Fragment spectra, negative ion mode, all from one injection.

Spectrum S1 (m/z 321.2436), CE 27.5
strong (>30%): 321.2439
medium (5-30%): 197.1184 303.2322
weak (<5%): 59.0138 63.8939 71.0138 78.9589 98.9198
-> A weak lead: FA 20:3;O, C20H34O3, [M-H]-.
Peaks: 59.0138 C2H3O2- | 71.0138 C3H3O2- | 197.1184 C11H17O3- | 303.2322 C20H31O2- loss of H2O | 321.2439 C20H33O3- precursor

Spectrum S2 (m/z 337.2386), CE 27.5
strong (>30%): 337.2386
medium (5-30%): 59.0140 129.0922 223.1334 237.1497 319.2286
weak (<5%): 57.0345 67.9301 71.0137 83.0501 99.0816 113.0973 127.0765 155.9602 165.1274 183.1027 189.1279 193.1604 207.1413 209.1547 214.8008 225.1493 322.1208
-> A weak lead: FA 20:3;O2, C20H34O4, [M-H]-.
Peaks: 57.0345 C3H5O- | 59.0140 C2H3O2- | 71.0137 C3H3O2- | 83.0501 C5H7O- | 99.0816 C6H11O- | 113.0973 C7H13O- | 127.0765 C7H11O2- | 129.0922 C7H13O2- | 183.1027 C10H15O3- | 189.1279 C13H17O- | 193.1604 C13H21O- | 209.1547 C13H21O2- | 223.1334 C13H19O3- | 225.1493 C13H21O3- | 237.1497 C14H21O3- | 319.2286 C20H31O3- loss of H2O | 337.2386 C20H33O4- precursor

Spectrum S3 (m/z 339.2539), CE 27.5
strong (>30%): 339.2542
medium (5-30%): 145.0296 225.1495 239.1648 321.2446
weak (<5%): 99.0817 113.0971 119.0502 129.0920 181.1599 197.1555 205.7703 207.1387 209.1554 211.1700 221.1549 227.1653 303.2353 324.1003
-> Ion C20H35O4-, likely [M-H]- of C20H36O4; structure open.
Peaks: 99.0817 C6H11O- | 113.0971 C7H13O- | 119.0502 C8H7O- | 129.0920 C7H13O2- | 181.1599 C12H21O- | 197.1555 C12H21O2- | 207.1387 C13H19O2- | 209.1554 C13H21O2- | 211.1700 C13H23O2- | 221.1549 C14H21O2- | 225.1495 C13H21O3- | 227.1653 C13H23O3- | 239.1648 C14H23O3- | 321.2446 C20H33O3- loss of H2O | 339.2542 C20H35O4- precursor

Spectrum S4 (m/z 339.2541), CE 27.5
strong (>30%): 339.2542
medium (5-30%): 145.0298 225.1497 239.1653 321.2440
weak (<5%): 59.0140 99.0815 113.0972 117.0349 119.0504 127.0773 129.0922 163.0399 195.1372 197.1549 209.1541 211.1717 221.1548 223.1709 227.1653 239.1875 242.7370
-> Ion C20H35O4-, likely [M-H]- of C20H36O4; structure open.
Peaks: 59.0140 C2H3O2- | 99.0815 C6H11O- | 113.0972 C7H13O- | 117.0349 C8H5O- | 119.0504 C8H7O- | 127.0773 C7H11O2- | 129.0922 C7H13O2- | 197.1549 C12H21O2- | 209.1541 C13H21O2- | 221.1548 C14H21O2- | 223.1709 C14H23O2- | 225.1497 C13H21O3- | 227.1653 C13H23O3- | 239.1653 C14H23O3- | 321.2440 C20H33O3- loss of H2O | 339.2542 C20H35O4- precursor

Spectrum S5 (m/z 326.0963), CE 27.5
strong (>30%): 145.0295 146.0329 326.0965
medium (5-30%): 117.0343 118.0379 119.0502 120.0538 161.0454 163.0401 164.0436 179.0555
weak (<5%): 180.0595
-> Precursor loses C6H10O5 to 164.0436, C6H12O6 to 146.0329. Fragments with one fitting formula: 161.0454 C6H9O5-, 117.0343 C8H5O-.

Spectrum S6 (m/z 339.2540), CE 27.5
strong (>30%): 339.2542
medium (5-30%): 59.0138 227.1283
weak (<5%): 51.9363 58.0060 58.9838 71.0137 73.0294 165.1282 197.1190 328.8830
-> A weak lead: FA 20:2;O2, C20H36O4, [M-H]-.
Peaks: 59.0138 C2H3O2- | 71.0137 C3H3O2- | 73.0294 C3H5O2- | 165.1282 C11H17O- | 197.1190 C11H17O3- | 227.1283 C12H19O4- | 339.2542 C20H35O4- precursor

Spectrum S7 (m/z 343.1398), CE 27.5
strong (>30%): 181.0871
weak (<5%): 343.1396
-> Ion C16H23O8-, likely [M-H]- of C16H24O8; structure open.
Peaks: 181.0871 C10H13O3- | 343.1396 C16H23O8- precursor

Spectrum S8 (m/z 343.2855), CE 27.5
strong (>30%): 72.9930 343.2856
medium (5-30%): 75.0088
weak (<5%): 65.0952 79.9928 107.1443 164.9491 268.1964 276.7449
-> Tentative composition C20H39O4-.
Ranked candidates for C20H40O4 [M-H]-: 0.11 2-(2-hydroxyoctadecoxy)acetic acid, CCCCCCCCCCCCCCCCC(O)COCC(=O)O | 0.06 2-(1-hydroxyoctadecoxy)acetic acid, CCCCCCCCCCCCCCCCCC(O)OCC(=O)O | 0.05 2-(2,4-dibutyl-1-hydroxydecoxy)acetic acid, CCCCCCC(CCCC)CC(CCCC)C(O)OCC(=O)O | 0.78 other
Peaks: 72.9930 C2HO3- | 75.0088 C2H3O3- | 343.2856 C20H39O4- precursor

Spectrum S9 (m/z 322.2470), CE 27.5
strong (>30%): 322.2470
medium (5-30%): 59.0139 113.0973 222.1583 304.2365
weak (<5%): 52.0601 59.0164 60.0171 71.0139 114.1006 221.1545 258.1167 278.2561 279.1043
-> Precursor loses H2O to 304.2365. Fragments with one fitting formula: 113.0973 C7H13O-, 71.0139 C3H3O2-, 59.0139 C2H3O2-.

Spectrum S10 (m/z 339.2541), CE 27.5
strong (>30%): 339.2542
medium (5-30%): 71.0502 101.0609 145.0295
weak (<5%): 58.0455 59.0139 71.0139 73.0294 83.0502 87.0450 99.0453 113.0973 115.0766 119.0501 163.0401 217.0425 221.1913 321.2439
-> Ion C20H35O4-, likely [M-H]- of C20H36O4; structure open.
Ranked candidates for C20H36O4 [M-H]-: 0.08 CCCCC(O)C(O)CCC1CCCC1CCCCC=CC(=O)O | 0.92 other
Peaks: 59.0139 C2H3O2- | 71.0139 C3H3O2- | 71.0502 C4H7O- | 73.0294 C3H5O2- | 83.0502 C5H7O- | 87.0450 C4H7O2- | 99.0453 C5H7O2- | 101.0609 C5H9O2- | 113.0973 C7H13O- | 115.0766 C6H11O2- | 119.0501 C8H7O- | 221.1913 C15H25O- | 321.2439 C20H33O3- loss of H2O | 339.2542 C20H35O4- precursor

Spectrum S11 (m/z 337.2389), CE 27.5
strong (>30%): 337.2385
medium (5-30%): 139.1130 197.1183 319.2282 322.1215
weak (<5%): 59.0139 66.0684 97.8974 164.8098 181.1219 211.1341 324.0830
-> Ion formula C20H33O4-; adduct and structure open.
Peaks: 59.0139 C2H3O2- | 139.1130 C9H15O- | 197.1183 C11H17O3- | 211.1341 C12H19O3- | 319.2282 C20H31O3- loss of H2O | 337.2385 C20H33O4- precursor

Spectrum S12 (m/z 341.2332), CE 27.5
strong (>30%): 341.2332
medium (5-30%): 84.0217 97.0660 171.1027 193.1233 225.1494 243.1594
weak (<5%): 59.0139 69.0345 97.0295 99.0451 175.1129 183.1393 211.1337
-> A weak lead: FA 18:2;O3 methyl ester, C19H34O5, [M-H]-.
Peaks: 59.0139 C2H3O2- | 69.0345 C4H5O- | 97.0295 C5H5O2- | 97.0660 C6H9O- | 99.0451 C5H7O2- | 171.1027 C9H15O3- | 175.1129 C12H15O- | 183.1393 C11H19O2- | 193.1233 C12H17O2- | 211.1337 C12H19O3- | 225.1494 C13H21O3- | 341.2332 C19H33O5- precursor

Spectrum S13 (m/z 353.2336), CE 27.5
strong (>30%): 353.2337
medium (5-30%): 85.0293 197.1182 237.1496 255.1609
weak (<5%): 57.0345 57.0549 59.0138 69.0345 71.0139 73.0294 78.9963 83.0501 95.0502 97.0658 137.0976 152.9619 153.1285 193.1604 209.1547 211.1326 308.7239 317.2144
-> A weak lead: FA 20:3;O3, C20H34O5, [M-H]-.
Peaks: 57.0345 C3H5O- | 59.0138 C2H3O2- | 69.0345 C4H5O- | 71.0139 C3H3O2- | 73.0294 C3H5O2- | 83.0501 C5H7O- | 85.0293 C4H5O2- | 95.0502 C6H7O- | 97.0658 C6H9O- | 137.0976 C9H13O- | 153.1285 C10H17O- | 193.1604 C13H21O- | 197.1182 C11H17O3- | 209.1547 C13H21O2- | 237.1496 C14H21O3- | 255.1609 C14H23O4- loss of C6H10O | 353.2337 C20H33O5- precursor

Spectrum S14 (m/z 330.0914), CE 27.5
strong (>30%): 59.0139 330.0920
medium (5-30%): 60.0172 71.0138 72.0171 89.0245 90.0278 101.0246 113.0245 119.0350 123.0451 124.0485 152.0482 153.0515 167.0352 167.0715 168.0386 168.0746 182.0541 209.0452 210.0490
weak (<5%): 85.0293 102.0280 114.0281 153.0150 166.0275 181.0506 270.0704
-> Precursor loses C6H10O5 to 168.0386. Fragments with one fitting formula: 123.0451 C7H7O2-, 119.0350 C4H7O4-, 113.0245 C5H5O3-, 101.0246 C4H5O3-, 89.0245 C3H5O3-, 71.0138 C3H3O2-, 59.0139 C2H3O2-. Commonly read as 113.0245 (hexuronic acid or hexose fragment), 89.0245 (lactate), though other structures fit.

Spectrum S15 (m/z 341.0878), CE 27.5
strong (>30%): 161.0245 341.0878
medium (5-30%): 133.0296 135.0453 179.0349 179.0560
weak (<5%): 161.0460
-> Tentatively O=C(C=Cc1ccc(O)c(O)c1)OC1C(O)OC(CO)C(O)C1O or a related isomer (C15H18O9, [M-H]-).
Ranked candidates for C15H18O9 [M-H]-: 0.18 O=C(C=Cc1ccc(O)c(O)c1)OC1C(O)OC(CO)C(O)C1O | 0.82 other
Peaks: 133.0296 C8H5O2- | 135.0453 C8H7O2- | 161.0245 C9H5O3- | 161.0460 C6H9O5- | 179.0349 C9H7O4- | 179.0560 C6H11O6- | 341.0878 C15H17O9- precursor

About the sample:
Species named by the depositors: Taxus wallichiana var. chinensis
MS platform: Q Exactive
Data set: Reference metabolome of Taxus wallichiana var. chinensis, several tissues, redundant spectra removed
